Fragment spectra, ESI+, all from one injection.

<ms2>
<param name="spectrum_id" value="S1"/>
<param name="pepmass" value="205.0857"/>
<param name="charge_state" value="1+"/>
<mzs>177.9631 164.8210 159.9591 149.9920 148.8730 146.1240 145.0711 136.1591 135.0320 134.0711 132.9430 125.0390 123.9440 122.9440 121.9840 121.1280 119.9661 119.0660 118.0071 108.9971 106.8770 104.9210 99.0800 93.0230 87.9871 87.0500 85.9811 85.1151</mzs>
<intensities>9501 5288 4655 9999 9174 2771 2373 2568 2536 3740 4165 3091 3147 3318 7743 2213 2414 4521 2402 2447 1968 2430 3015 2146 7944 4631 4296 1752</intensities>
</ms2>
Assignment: No confident formula. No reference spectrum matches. Eluted at 1740 s.

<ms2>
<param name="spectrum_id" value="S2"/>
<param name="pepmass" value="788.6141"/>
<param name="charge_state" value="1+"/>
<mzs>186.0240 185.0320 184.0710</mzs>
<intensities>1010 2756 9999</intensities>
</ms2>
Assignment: Tentative composition C44H87NO8P+. Eluted at 1740 s.

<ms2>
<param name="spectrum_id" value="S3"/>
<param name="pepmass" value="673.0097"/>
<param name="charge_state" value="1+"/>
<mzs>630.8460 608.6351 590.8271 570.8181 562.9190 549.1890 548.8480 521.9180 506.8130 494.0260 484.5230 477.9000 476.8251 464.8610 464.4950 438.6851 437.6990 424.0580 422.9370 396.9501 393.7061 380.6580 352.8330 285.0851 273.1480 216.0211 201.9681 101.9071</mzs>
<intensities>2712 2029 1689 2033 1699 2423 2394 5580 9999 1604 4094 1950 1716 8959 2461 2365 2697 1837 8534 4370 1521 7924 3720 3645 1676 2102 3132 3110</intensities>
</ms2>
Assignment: Likely inorganic or metal-containing ion. (p = 0.65). Eluted at 1741 s.

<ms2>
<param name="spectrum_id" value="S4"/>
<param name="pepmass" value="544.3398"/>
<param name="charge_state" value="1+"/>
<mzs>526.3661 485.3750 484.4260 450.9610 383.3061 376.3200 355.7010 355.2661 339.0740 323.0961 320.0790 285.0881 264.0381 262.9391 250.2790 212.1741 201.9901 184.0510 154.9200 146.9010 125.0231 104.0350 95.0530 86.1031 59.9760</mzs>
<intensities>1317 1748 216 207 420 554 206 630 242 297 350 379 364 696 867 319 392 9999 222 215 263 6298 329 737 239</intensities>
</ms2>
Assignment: Tentative composition C28H51NO7P+. (p = 0.81). Eluted at 1742 s.
Peak formulas, by exact mass: 376.3200 = C24H42NO2+

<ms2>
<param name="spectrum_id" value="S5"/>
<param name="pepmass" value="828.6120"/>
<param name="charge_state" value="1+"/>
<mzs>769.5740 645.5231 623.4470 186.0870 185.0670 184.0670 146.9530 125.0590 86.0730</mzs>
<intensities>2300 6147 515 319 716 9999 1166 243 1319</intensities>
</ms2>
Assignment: Tentative composition C46H87NO9P+. Eluted at 1743 s.

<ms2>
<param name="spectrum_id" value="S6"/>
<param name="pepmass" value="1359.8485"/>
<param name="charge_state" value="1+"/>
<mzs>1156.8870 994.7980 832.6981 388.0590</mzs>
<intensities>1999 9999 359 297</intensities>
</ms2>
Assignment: Tentative composition C68H124N2NaO23+. This ion alone may not settle the call. (p = 0.72). Eluted at 1744 s.

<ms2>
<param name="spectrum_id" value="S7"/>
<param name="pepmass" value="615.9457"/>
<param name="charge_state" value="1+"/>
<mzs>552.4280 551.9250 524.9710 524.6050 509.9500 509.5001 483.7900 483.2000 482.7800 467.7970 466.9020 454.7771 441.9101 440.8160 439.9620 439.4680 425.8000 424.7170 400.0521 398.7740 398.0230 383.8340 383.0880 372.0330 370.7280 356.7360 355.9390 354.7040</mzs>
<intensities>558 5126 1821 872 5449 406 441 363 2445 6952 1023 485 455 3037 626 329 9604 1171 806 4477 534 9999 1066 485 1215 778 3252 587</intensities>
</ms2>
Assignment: Likely inorganic or metal-containing ion. (p = 0.65). Eluted at 1745 s.

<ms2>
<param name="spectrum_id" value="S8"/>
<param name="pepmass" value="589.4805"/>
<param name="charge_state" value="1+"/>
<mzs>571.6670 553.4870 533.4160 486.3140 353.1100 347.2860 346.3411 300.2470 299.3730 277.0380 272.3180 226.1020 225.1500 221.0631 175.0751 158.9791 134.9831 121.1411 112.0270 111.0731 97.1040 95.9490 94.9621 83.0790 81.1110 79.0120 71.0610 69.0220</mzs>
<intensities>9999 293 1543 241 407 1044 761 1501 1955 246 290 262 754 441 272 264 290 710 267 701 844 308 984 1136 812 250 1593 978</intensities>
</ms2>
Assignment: Tentative composition C35H66NaO5+. This ion alone may not settle the call. Eluted at 1745 s.

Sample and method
Organism: Homo sapiens
Instrument: Orbitrap Eclipse
Study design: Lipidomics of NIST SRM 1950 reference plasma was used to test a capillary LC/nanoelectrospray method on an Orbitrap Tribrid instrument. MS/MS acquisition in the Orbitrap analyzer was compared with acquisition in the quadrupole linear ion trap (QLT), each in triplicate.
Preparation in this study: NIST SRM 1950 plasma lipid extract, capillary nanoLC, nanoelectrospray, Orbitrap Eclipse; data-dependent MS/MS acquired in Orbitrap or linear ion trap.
Method: MS/MS in quadrupole linear ion trap
Material: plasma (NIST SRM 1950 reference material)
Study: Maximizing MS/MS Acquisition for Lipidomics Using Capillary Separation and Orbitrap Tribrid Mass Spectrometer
